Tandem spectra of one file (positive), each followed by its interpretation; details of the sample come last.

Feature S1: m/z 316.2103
**Very strong, above 50% of base peak** 149.059 [C9H9O2+ (C7H21NO3 lost)]
**Strong, 15-50%** 105.033 [C7H5O+] 102.091 [C5H12NO+]
**Medium, 4-15%** 123.116 [C9H15+ (C7H15NO5 lost)] 150.062 316.211 [C16H30NO5+ (precursor)] 115.037 [C5H7O3+]
**Weak, below 4%** 128.106 106.036 81.068 84.079 261.062 103.095
Assignment: Likely formula C16H29NO5 ([M+H]+, ion C16H30NO5+). A better scan would help confirm this. (p = 0.83). It comes off at 2.3 min.
Chance of each structure for C16H29NO5 [M+H]+: COC(=O)CCC(=O)OCCN1C(C)(C)CC(O)CC1(C)C, p=0.09 | CC1(C)CC(OC(=O)CCCC(=O)O)CC(C)(C)N1CCO (in silico), p=0.03 | other, p=0.88

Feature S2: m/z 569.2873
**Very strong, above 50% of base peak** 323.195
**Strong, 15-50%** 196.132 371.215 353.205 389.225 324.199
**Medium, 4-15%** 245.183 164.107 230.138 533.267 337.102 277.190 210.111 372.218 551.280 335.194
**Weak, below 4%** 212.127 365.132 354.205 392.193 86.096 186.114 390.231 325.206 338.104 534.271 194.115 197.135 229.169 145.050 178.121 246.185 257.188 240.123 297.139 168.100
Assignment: Candidate ion formulas, none certain: C31H41N2O8+ (100% of fragment height). Neutral losses: 2 H2O to 533.267, C6H12O6 to 389.225, C12H20O10 to 245.183. It comes off at 2.4 min.

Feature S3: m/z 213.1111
**Very strong, above 50% of base peak** 105.033 [C7H5O+ (C4H12O3 lost)]
**Strong, 15-50%** 149.059 [C9H9O2+ (C2H8O2 lost)] 167.070 [C9H11O3+ (C2H6O lost)] 106.036 95.047
**Medium, 4-15%** 95.058 193.129 107.048 [C7H7O+ (C4H10O3 lost)] 96.067 150.063 165.137 211.144 97.074 77.037 123.045 [C7H7O2+ (C4H10O2 lost)] 84.958 151.123 109.068 91.051 107.084 [C8H11+ (C3H6O4 lost)] 115.052 119.087 [C9H11+ (C2H6O4 lost)] 137.061 [C8H9O2+ (C3H8O2 lost)] 79.051
Assignment: Likely formula C11H16O4 ([M+H]+, ion C11H17O4+). A better scan would help confirm this. (p = 0.80). It comes off at 2.5 min.
Chance of each structure for C11H16O4 [M+H]+: 4-(3-hydroxypropyl)-2,6-dimethoxyphenol, COc1cc(CCCO)cc(OC)c1O, p=0.10 | 2-[2-hydroxyethoxy(phenyl)methoxy]ethanol, OCCOC(OCCO)c1ccccc1, p=0.03 | other, p=0.87

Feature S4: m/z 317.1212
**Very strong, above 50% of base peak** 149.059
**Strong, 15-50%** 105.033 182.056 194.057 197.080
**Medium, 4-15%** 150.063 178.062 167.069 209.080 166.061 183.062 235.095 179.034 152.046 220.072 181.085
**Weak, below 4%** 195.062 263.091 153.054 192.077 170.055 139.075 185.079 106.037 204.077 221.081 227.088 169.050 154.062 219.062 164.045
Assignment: Tentatively Diethylene glycol dibenzoate, O=C(OCCOCCOC(=O)c1ccccc1)c1ccccc1 (C18H18O5, [M+H]+). The selected precursor is its M+2 isotope peak. (p = 0.61). It comes off at 2.5 min.

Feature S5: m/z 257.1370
**Very strong, above 50% of base peak** 137.059 [C8H9O2+ (C5H12O3 lost)]
**Strong, 15-50%** 133.064 [C9H9O+ (C4H12O4 lost)] 105.069 [C8H9+ (C5H12O5 lost)]
**Medium, 4-15%** 165.090 [C10H13O2+ (C3H8O3 lost)] 122.035 138.063 135.079 [C9H11O+ (C4H10O4 lost)] 163.075 [C10H11O2+ (C3H10O3 lost)] 191.152 150.066
**Weak, below 4%** 175.076 134.065 79.051 107.049 123.042 103.051 255.031 95.048 105.040 219.149
Assignment: Tentatively 2-[4-(3-Hydroxypropyl)-2-methoxyphenoxy]-1,3-propanediol, COc1cc(CCCO)ccc1OC(CO)CO (C13H20O5, [M+H]+). (p = 0.61). It comes off at 2.6 min.
Chance of each structure for C13H20O5 [M+H]+: 2-[4-(3-Hydroxypropyl)-2-methoxyphenoxy]-1,3-propanediol, COc1cc(CCCO)ccc1OC(CO)CO, p=0.61 | other, p=0.39

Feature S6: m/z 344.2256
**Very strong, above 50% of base peak** 89.059 [C4H9O2+ from *CCOCCO] 133.085 [C6H13O3+ from *CCOCCOCCO]
**Strong, 15-50%** 163.074 [C10H11O2+ (C4H23NO6 lost)] 105.032 [C7H5O+] 177.111 [C8H17O4+ from *CCOCCOCCOCCO]
**Medium, 4-15%** 327.201 [C14H31O8+ (NH3 lost)] 164.078 107.069 [C4H11O3+ from *OCCOCCO] 134.089 90.062
**Weak, below 4%** 239.150 106.037 185.079 283.175 87.043 279.086 221.137
Assignment: [M+NH4]+ of C14H30O8, probably heptaethylene glycol, OCCOCCOCCOCCOCCOCCOCCO. (p = 0.85). It comes off at 2.6 min.
Chance of each structure for C14H30O8 [M+NH4]+: heptaethylene glycol, OCCOCCOCCOCCOCCOCCOCCO, p=0.85 | other, p=0.15

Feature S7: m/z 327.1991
**Very strong, above 50% of base peak** 89.058 133.085
**Strong, 15-50%** 239.139 [C12H19N2O3+ (C3H8N2O lost)] 325.158 177.110
**Medium, 4-15%** 221.127 [C12H17N2O2+ (C3H10N2O2 lost)] 309.175 307.154 149.059 [C9H9O2+ (C6H18N4O2 lost)] 193.133 [C11H17N2O+ (C4H10N2O3 lost)] 311.191 90.062 116.071 [C5H10NO2+] 183.111 121.062 [C3H9N2O3+] 243.055 235.147 84.043 145.096 [C6H13N2O2+ (C9H14N2O2 lost)] 163.075 [C10H11O2+ (C5H16N4O2 lost)] 153.101 [C8H13N2O+ (C7H14N2O3 lost)] 97.065 [C6H9O+] 223.143 [C12H19N2O2+ (C3H8N2O2 lost)] 217.069
Assignment: Likely formula C15H26N4O4 ([M+H]+, ion C15H27N4O4+). A better scan would help confirm this. (p = 0.74). It comes off at 2.6 min.
Chance of each structure for C15H26N4O4 [M+H]+: CC=C(N)C(=O)N1CCCC1C(=O)NC(CCCCN)C(=O)O (in silico), p=0.10 | other, p=0.90

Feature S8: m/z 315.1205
**Very strong, above 50% of base peak** 149.059 [C9H9O2+ (C9H10O3 lost)]
**Strong, 15-50%** 105.032 [C7H5O+]
**Medium, 4-15%** 150.062
**Weak, below 4%** 198.150 244.153 106.036
Assignment: Tentatively Diethylene glycol dibenzoate, O=C(OCCOCCOC(=O)c1ccccc1)c1ccccc1 (C18H18O5, [M+H]+). A better scan would help confirm this. (p = 0.64). It comes off at 2.7 min.
Chance of each structure for C18H18O5 [M+H]+: Diethylene glycol dibenzoate, O=C(OCCOCCOC(=O)c1ccccc1)c1ccccc1, p=0.64 | other, p=0.36

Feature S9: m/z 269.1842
**Very strong, above 50% of base peak** 269.184 [C14H25N2O3+ (precursor)] 251.174 [C14H23N2O2+ (H2O lost)]
**Strong, 15-50%** 207.148 [C12H19N2O+ (C2H6O2 lost)]
**Medium, 4-15%** 252.178 179.153 [C11H19N2+ (C3H6O3 lost)] 96.066 109.075 [C6H9N2+ (C8H16O3 lost)] 181.049 223.181 [C13H23N2O+ (CH2O2 lost)] 225.158 [C12H21N2O2+ (C2H4O lost)]
**Weak, below 4%** 95.058 [C5H7N2+ (C9H18O3 lost)] 153.101 [C8H13N2O+ (C6H12O2 lost)] 233.163 [C14H21N2O+ (2 H2O lost)] 249.159 193.133 [C11H17N2O+ (C3H8O2 lost)] 150.032 267.164 202.106 105.033 208.150 215.023 182.079 95.086 165.137 139.084 267.113 123.079 149.097 145.050 171.128 197.009 261.068
Assignment: Composition C14H25N2O3+; not identified further. A better scan would help confirm this. (p = 0.94). It comes off at 2.7 min.

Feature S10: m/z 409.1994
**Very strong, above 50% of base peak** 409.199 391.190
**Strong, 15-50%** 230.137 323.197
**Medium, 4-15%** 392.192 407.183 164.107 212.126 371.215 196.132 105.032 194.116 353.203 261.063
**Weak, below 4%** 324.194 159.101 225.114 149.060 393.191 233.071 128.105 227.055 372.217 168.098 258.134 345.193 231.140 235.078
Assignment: Candidate ion formulas, none certain: C20H29N2O7+ (90% of fragment height). Neutral losses: H2O to 391.190, C3H2O3 to 323.197. It comes off at 2.7 min.

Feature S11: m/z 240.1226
**Very strong, above 50% of base peak** 126.053 [C6H8NO2+ (C6H10O2 lost)]
**Strong, 15-50%** 240.122 [C12H18NO4+ (precursor)] 105.033 [C7H5O+ (C5H13NO3 lost)]
**Medium, 4-15%** 111.031 109.063 [C7H9O+ (C5H9NO3 lost)] 149.093 99.043 [C5H7O2+ (C7H11NO2 lost)] 95.048 [C6H7O+ (C6H11NO3 lost)]
**Weak, below 4%** 137.098 125.070 152.108 127.055 123.081 215.062 113.059 122.064 163.075 135.079 106.035
Assignment: Likely formula C12H17NO4 ([M+H]+, ion C12H18NO4+). (p = 0.73). It comes off at 2.8 min.

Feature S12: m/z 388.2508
**Very strong, above 50% of base peak** 89.058 [C4H9O2+ from *CCOCCO] 133.085 [C6H13O3+ from *CCOCCOCCO]
**Strong, 15-50%** 177.111 [C8H17O4+ from *CCOCCOCCOCCO]
**Medium, 4-15%** 371.225 [C16H35O9+ (NH3 lost)] 90.062 134.087 327.199 [C14H31O8+ from *OCCOCCOCCOCCOCCOCCOCCO]
**Weak, below 4%** 87.043 221.137 178.117 131.069 205.090
Assignment: [M+NH4]+ of C16H34O9, probably Octaethylene glycol, OCCOCCOCCOCCOCCOCCOCCOCCO. (p = 0.89). It comes off at 2.8 min.
Chance of each structure for C16H34O9 [M+NH4]+: Octaethylene glycol, OCCOCCOCCOCCOCCOCCOCCOCCO, p=0.89 | other, p=0.11

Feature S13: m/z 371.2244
**Very strong, above 50% of base peak** 89.058 [C4H9O2+] 133.085 [C6H13O3+]
**Strong, 15-50%** 369.192
**Medium, 4-15%** 177.112 [C8H17O4+ (C8H18O5 lost)] 353.202 90.063 279.164 193.130 335.198
**Weak, below 4%** 134.089 249.151 265.154 99.042 149.058 73.026 211.149 351.181 233.071 247.140 195.096 369.147 175.074
Assignment: Best ion formula, uncertain: C16H35O9+. Another ion of the same compound would help confirm this. (p = 0.84). It comes off at 2.8 min.

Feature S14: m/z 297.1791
**Very strong, above 50% of base peak** 297.179 [C15H25N2O4+ (precursor)] 193.133 [C11H17N2O+ (C4H8O3 lost)]
**Strong, 15-50%** 279.168 [C15H23N2O3+ (H2O lost)] 211.144 [C11H19N2O2+ (C4H6O2 lost)] 143.094 202.107 [C9H16NO4+ (C6H9N lost)] 165.138 [C10H17N2+ (C5H8O4 lost)]
**Medium, 4-15%** 216.122 [C10H18NO4+ (C5H7N lost)] 145.046 280.170 121.064 [C8H9O+ (C7H16N2O3 lost)] 123.113 87.043 [C4H7O2+] 295.157 205.088 245.148 [C11H21N2O4+ (C4H4 lost)] 99.044 [C5H7O2+ (C10H18N2O2 lost)] 95.060 [C5H7N2+] 183.113 [C9H15N2O2+ (C6H10O2 lost)] 151.120 179.002 126.053 [C6H8NO2+ (C9H17NO2 lost)] 212.142 194.137 227.140 [C11H19N2O3+ (C4H6O lost)] 115.037 [C5H7O3+ (C10H18N2O lost)] 95.084 [C7H11+] 105.067 [C3H9N2O2+ (C12H16O2 lost)] 177.091 [C11H13O2+ (C4H12N2O2 lost)] 197.017
**Weak, below 4%** 163.075 [C10H11O2+ (C5H14N2O2 lost)] 295.110 179.117 [C10H15N2O+ (C5H10O3 lost)] 253.154 [C13H21N2O3+ (C2H4O lost)] 221.079 102.090 [C5H12NO+ (C10H13NO3 lost)]
Assignment: Best ion formula, uncertain: C15H25N2O4+. A better scan would help confirm this. (p = 0.65). It comes off at 2.9 min.

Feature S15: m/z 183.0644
**Very strong, above 50% of base peak** 95.048 [C6H7O+ (C3H4O3 lost)] 105.044 125.023 [C6H5O3+ (C3H6O lost)]
**Strong, 15-50%** 140.044 123.043 [C7H7O2+ (C2H4O2 lost)]
**Medium, 4-15%** 121.038 97.027 [C5H5O2+ (C4H6O2 lost)] 77.036 111.043 [C6H7O2+ (C3H4O2 lost)] 108.018 91.054 [C7H7+ (C2H4O4 lost)] 96.050 110.035 80.023 105.069 [C8H9+ (CH2O4 lost)] 126.026 67.054 [C5H7+ (C4H4O4 lost)] 83.073 97.063 [C6H9O+ (C3H2O3 lost)] 109.026 98.030 93.033 [C6H5O+ (C3H6O3 lost)]
**Weak, below 4%** 65.039 97.966 103.053 141.051
Assignment: [M+H]+ of C9H10O4; a weak lead is Syringaldehyde, COc1cc(C=O)cc(OC)c1O or something close to it. Class: Phenols. (p = 0.61). It comes off at 2.9 min.
Chance of each structure for C9H10O4 [M+H]+: Syringaldehyde, COc1cc(C=O)cc(OC)c1O, p=0.37 | other, p=0.63

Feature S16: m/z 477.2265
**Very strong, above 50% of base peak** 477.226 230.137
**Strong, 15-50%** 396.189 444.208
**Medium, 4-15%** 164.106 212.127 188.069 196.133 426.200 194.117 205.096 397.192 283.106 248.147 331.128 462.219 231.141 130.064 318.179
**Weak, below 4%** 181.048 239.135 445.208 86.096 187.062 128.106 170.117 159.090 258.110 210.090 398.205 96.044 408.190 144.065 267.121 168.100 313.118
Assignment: Best ion formula, uncertain: C20H38NaO11+. Another ion of the same compound would help confirm this. Some main peaks are unassigned, so the spectrum may be mixed. It comes off at 3.0 min.

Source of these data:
Sample origin: Homo sapiens
Acquired on: maXis
Preparation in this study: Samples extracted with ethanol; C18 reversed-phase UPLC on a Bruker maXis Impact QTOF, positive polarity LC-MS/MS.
Material: feces
Method: C18 RP-UPLC maXis Impact positive mode
Clinical group: healthy late preterm infant
Tags: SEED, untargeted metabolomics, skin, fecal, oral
